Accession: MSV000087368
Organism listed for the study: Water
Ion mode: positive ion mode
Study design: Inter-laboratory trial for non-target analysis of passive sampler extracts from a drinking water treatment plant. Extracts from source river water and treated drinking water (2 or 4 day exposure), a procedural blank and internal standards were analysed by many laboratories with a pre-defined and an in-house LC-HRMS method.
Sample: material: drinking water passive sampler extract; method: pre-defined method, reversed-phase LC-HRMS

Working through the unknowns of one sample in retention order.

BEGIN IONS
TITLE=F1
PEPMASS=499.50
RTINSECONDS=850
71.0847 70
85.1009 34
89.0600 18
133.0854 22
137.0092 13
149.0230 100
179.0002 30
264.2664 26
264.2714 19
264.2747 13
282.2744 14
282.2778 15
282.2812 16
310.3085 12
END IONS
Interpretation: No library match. Formula: undetermined. By mass alone: 149.0230 C8H5O3+, 89.0600 C4H9O2+, 85.1009 C6H13+. Possible markers: 149.0230 (phthalate), 89.0600 (polyethylene glycol unit).

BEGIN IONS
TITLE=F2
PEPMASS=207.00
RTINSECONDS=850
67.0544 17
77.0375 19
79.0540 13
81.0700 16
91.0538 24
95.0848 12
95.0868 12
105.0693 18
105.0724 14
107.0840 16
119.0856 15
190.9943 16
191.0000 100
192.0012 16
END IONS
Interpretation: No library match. Formula: undetermined.

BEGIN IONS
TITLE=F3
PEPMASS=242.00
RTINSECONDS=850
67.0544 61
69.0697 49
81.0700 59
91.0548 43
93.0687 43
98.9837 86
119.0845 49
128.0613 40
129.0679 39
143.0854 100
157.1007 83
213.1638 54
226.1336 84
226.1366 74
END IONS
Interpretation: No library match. Formula: undetermined.
